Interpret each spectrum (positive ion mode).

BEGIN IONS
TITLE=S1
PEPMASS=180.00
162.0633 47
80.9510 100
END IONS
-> Reads as inorganic or metal-containing ion. This scan alone may not settle the call. Estimated probability 0.78. Retention time: 61 s.

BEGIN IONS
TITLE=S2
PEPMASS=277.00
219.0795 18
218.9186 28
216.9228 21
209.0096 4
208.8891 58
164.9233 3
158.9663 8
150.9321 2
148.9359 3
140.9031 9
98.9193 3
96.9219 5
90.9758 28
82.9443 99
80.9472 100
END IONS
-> Reads as inorganic or metal-containing ion. Estimated probability 0.80. Retention time: 61 s.

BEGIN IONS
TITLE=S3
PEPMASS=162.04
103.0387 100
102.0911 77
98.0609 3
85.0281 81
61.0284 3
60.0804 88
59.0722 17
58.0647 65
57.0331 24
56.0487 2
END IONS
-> No confident match or formula. Retention time: 64 s.

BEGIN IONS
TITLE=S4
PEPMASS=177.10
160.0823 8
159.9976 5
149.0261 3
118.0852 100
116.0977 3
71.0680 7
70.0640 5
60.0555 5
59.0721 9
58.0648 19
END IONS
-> Reads as inorganic or metal-containing ion. This scan alone may not settle the call. Estimated probability 0.78. Retention time: 66 s.

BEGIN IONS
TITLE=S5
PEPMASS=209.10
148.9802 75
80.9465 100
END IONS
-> Reads as inorganic or metal-containing ion. This scan alone may not settle the call. Estimated probability 0.78. Retention time: 66 s.

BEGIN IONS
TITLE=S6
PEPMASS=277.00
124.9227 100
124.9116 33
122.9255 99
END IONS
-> Reads as inorganic or metal-containing ion. Estimated probability 0.80. Retention time: 59 s.

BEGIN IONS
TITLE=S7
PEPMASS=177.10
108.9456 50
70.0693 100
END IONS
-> Reads as inorganic or metal-containing ion. This scan alone may not settle the call. Estimated probability 0.78. Retention time: 58 s.

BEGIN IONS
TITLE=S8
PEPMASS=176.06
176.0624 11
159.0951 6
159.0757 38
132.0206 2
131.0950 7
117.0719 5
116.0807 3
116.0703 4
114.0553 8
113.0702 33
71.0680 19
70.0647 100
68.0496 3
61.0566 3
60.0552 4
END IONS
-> Reads as inorganic or metal-containing ion. This scan alone may not settle the call. Estimated probability 0.78. Retention time: 64 s.

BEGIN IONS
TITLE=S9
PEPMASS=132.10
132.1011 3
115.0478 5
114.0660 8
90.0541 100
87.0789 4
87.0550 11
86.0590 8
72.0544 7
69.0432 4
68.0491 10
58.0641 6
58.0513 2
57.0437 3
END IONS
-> No confident match or formula. The spectrum may be mixed. Retention time: 65 s.

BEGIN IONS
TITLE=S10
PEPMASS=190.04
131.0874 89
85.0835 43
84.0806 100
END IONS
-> Reads as inorganic or metal-containing ion. This scan alone may not settle the call. Estimated probability 0.78. Retention time: 60 s.

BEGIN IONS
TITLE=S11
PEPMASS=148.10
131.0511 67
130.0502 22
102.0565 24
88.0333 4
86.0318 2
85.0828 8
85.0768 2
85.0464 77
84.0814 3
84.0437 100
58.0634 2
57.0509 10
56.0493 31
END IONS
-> Reads as inorganic or metal-containing ion. This scan alone may not settle the call. Estimated probability 0.78. Retention time: 65 s.

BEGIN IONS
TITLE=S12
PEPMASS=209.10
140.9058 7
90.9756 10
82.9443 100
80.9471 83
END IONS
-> Reads as inorganic or metal-containing ion. Estimated probability 0.80. Retention time: 62 s.

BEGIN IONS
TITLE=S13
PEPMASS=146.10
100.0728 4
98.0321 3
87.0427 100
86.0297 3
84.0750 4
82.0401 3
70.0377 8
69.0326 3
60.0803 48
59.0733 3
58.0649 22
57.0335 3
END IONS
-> Reads as inorganic or metal-containing ion. This scan alone may not settle the call. Estimated probability 0.78. Retention time: 68 s.

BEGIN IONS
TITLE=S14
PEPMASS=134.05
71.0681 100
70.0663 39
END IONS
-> Reads as inorganic or metal-containing ion. This scan alone may not settle the call. Estimated probability 0.78. Retention time: 58 s.

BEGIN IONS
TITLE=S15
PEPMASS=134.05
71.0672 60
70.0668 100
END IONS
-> Reads as inorganic or metal-containing ion. This scan alone may not settle the call. Estimated probability 0.78. Retention time: 60 s.

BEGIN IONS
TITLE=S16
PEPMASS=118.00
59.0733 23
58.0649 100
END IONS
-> Reads as inorganic or metal-containing ion. This scan alone may not settle the call. Estimated probability 0.78. Retention time: 61 s.

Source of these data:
Organism: Mus musculus
MS platform: ABI Sciex 5600 TripleTOF
Preparation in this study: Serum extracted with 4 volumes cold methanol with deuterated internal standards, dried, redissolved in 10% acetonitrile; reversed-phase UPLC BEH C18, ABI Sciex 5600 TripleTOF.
Genotype: wild type
Treatment: untreated control
Material: serum
Sample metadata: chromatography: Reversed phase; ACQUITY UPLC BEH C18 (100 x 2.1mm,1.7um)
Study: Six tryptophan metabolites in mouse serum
